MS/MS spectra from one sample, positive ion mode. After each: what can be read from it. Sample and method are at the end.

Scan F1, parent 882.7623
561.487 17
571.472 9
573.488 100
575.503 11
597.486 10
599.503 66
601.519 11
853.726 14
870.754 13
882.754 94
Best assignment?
Tentative composition C56H100NO6+. Retention 10.0 min.
Peak assignments: 561.487: C36H65O4+; 571.472: C37H63O4+; 573.488: C37H65O4+; 575.503: C37H67O4+; 599.503: C39H67O4+; 601.519: C39H69O4+; 853.726: C55H97O6+ loss of CH3N; 882.754: C56H100NO6+ precursor

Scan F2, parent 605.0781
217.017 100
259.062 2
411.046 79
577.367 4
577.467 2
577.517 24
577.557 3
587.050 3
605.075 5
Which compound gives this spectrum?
Candidate ion formulas, none certain: C18H27N2O17P2+ (57% of fragment height). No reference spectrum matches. Retention 10.0 min.

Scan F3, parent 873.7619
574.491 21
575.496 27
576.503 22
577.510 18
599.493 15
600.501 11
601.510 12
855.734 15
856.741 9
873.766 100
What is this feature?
No confident formula. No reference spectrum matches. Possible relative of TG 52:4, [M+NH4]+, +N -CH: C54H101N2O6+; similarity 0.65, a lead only. Retention 10.0 min.

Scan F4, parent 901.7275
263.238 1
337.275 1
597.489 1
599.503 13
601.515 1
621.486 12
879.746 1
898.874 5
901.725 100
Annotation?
Tentative composition C57H98NaO6+. Retention 10.0 min.
Peak assignments: 263.238: C18H31O+; 337.275: C21H37O3+; 601.515: C37H70NaO4+; 621.486: C39H66NaO4+; 901.725: C57H98NaO6+ precursor

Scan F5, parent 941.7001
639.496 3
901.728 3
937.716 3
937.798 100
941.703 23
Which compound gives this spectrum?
Composition C59H98KO6+; not identified further. Another ion of the same compound would help confirm this. Much of the strong signal is not assigned to this ion. Retention 10.0 min.

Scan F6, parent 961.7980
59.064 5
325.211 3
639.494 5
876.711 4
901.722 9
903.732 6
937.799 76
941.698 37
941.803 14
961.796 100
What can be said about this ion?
Composition C61H105N2O6+; not identified further. Another ion of the same compound would help confirm this. Retention 10.0 min.

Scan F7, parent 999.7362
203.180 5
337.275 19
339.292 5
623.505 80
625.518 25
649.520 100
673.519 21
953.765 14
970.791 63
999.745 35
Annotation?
Tentative composition C65H100NaO6+. Retention 10.0 min.
Peak assignments: 203.180: C15H23+; 337.275: C21H37O3+; 339.292: C21H39O3+; 999.745: C65H100NaO6+ precursor

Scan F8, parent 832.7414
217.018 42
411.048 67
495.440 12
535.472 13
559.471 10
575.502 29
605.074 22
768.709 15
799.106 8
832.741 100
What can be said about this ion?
Tentative composition C52H98NO6+. Retention 10.0 min.

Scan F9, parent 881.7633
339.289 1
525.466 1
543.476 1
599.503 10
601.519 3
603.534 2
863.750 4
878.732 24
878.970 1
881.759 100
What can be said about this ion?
Tentative composition C57H101O6+. Retention 10.2 min.

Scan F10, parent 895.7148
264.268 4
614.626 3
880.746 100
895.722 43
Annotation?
Tentative composition C55H100KO6+. Another ion of the same compound would help confirm this. Retention 10.4 min.

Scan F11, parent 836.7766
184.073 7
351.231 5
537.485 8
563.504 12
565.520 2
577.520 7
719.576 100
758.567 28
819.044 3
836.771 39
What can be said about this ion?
Composition C52H102NO6+; not identified further. Much of the strong signal is not assigned to this ion. Retention 10.5 min.

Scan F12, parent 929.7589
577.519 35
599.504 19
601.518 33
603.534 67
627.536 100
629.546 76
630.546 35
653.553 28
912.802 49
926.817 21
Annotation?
Tentative composition C59H102NaO6+. Retention 10.5 min.
Peak assignments: 629.546: C39H74NaO4+

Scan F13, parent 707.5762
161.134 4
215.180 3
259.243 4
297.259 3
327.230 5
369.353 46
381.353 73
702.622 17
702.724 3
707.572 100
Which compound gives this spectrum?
A weak lead: CE 21:5, C48H76O2, [M+Na]+. Another ion of the same compound would help confirm this. Retention 10.5 min.
Peak assignments: 161.134: C12H17+; 215.180: C16H23+; 259.243: C19H31+; 297.259: C22H33+; 327.230: C20H32NaO2+; 369.353: C27H45+; 381.353: C28H45+; 707.572: C48H76NaO2+ precursor

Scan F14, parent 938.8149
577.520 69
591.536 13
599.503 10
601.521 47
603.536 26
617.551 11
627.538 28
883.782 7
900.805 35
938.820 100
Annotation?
Tentative composition C60H108NO6+. Likely class: Glycerolipids. Retention 10.5 min.
Peak assignments: 577.520: C37H69O4+; 591.536: C38H71O4+; 599.503: C39H67O4+; 601.521: C39H69O4+; 603.536: C39H71O4+; 617.551: C40H73O4+; 627.538: C41H71O4+; 900.805: C57H106NO6+ loss of C3H2; 938.820: C60H108NO6+ precursor

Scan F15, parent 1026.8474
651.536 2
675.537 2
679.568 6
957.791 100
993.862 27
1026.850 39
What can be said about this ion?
C67H112NO6+; most likely C67H108O6 as [M+NH4]+. No structure assigned. Retention 10.5 min.
Peak assignments: 679.568: C45H75O4+; 957.791: C63H105O6+ loss of C4H7N; 1026.850: C67H112NO6+ precursor

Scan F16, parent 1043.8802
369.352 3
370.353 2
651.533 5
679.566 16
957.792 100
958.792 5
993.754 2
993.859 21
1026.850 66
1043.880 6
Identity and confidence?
Tentative composition C67H115N2O6+. Another ion of the same compound would help confirm this. Retention 10.5 min.
Peak assignments: 957.792: C63H105O6+ loss of C4H10N2; 958.792: C62H104NO6+ loss of C5H11N; 993.859: C63H113N2O6+ loss of C4H2; 1026.850: C67H112NO6+ loss of NH3; 1043.880: C67H115N2O6+ precursor

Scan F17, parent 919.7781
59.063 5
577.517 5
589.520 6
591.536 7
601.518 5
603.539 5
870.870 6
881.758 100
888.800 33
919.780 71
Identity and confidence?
Tentative composition C60H103O6+. Retention 10.6 min.
Peak assignments: 589.520: C38H69O4+; 591.536: C38H71O4+; 601.518: C39H69O4+; 603.539: C39H71O4+; 881.758: C57H101O6+ loss of C3H2; 919.780: C60H103O6+ precursor

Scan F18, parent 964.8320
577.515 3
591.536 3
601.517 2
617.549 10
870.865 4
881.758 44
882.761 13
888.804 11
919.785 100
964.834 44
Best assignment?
Composition C62H110NO6+; not identified further. Retention 10.6 min.

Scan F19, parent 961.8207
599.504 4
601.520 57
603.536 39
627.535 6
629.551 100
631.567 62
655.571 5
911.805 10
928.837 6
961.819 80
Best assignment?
C63H109O6+; most likely C63H108O6 as [M+H]+. No structure assigned. Retention 10.6 min.
Peak assignments: 599.504: C39H67O4+; 601.520: C39H69O4+; 603.536: C39H71O4+; 627.535: C41H71O4+; 629.551: C41H73O4+; 631.567: C41H75O4+; 655.571: C43H75O4+; 911.805: C59H107O6+ loss of C4H2; 961.819: C63H109O6+ precursor

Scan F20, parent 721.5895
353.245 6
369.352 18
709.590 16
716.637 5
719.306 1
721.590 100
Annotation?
A weak lead: CE 22:5, C49H78O2, [M+Na]+. Retention 10.7 min.
Peak assignments: 353.245: C22H34NaO2+; 369.352: C27H45+; 721.590: C49H78NaO2+ precursor

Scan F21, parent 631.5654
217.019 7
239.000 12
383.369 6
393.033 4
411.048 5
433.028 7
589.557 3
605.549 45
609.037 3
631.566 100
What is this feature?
Candidate ion formulas, none certain: C41H75O4+ (32% of fragment height). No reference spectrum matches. Retention 10.8 min.

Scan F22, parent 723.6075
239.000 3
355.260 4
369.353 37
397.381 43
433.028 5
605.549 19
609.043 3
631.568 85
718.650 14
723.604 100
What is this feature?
Tentative composition C49H80NaO2+. Another ion of the same compound would help confirm this. Retention 10.8 min.

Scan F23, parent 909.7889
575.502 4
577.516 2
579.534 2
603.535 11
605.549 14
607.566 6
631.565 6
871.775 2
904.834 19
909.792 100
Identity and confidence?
Composition C57H106NaO6+; not identified further. Likely class: Glycerolipids. Another ion of the same compound would help confirm this. Retention 10.8 min.
Peak assignments: 577.516: C35H70NaO4+; 909.792: C57H106NaO6+ precursor

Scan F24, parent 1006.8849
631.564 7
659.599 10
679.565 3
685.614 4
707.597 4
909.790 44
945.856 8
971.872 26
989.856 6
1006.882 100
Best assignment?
Tentative composition C65H116NO6+. Likely class: Glycerolipids. Retention 10.9 min.
Peak assignments: 631.564: C41H75O4+; 659.599: C43H79O4+; 679.565: C45H75O4+; 685.614: C45H81O4+; 707.597: C47H79O4+; 909.790: C59H105O6+ loss of C6H11N; 945.856: C63H111NO4+•; 971.872: C65H113NO4+•; 989.856: C65H113O6+ loss of NH3; 1006.882: C65H116NO6+ precursor

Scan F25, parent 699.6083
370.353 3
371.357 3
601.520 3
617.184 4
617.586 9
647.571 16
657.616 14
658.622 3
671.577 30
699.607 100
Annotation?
Tentative composition C47H80NaO2+. Another ion of the same compound would help confirm this. Retention 11.0 min.

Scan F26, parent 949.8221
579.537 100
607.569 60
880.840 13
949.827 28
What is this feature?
Tentative composition C60H110NaO6+. Retention 11.0 min.
Peak assignments: 607.569: C39H75O4+; 949.827: C60H110NaO6+ precursor

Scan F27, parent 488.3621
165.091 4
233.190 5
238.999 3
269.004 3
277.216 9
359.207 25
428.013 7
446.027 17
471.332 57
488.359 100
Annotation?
Likely CC(C)(C)CC(C)(C)c1ccc(OCCOCCOCCOCCOCCOCCO)cc1 (C26H46O7, [M+NH4]+). Likely class: Benzene and substituted derivatives. Retention 11.4 min.
Peak assignments: 165.091: C10H13O2+; 233.190: C16H25O+ (piece *CCOc1ccc(C(C)(C)CC(C)(C)C)cc1); 359.207: C18H31O7+ (piece *c1ccc(OCCOCCOCCOCCOCCOCCO)cc1); 471.332: C26H47O7+ loss of NH3; 488.359: C26H50NO7+ precursor
Candidates for C26H46O7 [M+NH4]+, with the chance of each: CC(C)(C)CC(C)(C)c1ccc(OCCOCCOCCOCCOCCOCCO)cc1: 0.74; not listed: 0.26

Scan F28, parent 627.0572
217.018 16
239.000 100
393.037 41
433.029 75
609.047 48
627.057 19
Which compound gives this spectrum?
Neutral losses: H2O to 609.047. Candidate ion formulas, none certain: C19H25NaO20P+ (100% of fragment height). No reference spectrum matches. Retention 12.7 min.

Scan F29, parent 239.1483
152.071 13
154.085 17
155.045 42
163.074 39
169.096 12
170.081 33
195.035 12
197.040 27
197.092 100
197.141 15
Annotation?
No confident formula. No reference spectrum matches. Retention 13.1 min.

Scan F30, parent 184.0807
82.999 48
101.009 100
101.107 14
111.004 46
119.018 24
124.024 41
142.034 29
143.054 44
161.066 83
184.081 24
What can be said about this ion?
Neutral losses: C3H6 to 142.034. No confident formula. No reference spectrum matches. Retention 13.4 min.

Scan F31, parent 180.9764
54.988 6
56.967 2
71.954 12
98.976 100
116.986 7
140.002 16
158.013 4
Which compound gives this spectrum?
Likely inorganic or metal-containing ion. Retention 13.5 min.

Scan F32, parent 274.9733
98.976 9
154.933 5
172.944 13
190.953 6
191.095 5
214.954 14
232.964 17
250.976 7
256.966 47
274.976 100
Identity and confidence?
Likely inorganic or metal-containing ion. Retention 13.5 min.

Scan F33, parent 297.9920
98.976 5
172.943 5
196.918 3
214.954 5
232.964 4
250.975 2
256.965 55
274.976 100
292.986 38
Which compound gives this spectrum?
Likely inorganic or metal-containing ion. Retention 13.6 min.

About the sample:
Source: Mus musculus
Study design: Agouti mouse dams were fed control, Mediterranean or western diets before and during pregnancy and lactation. Plasma lipidomics of offspring at about 10 months of age tests whether prenatal diet changes lipid composition and metabolic risk.
This injection: material: plasma; treatment: control diet (maternal); method: QTOF positive mode; time: 10.4 months of age
Title: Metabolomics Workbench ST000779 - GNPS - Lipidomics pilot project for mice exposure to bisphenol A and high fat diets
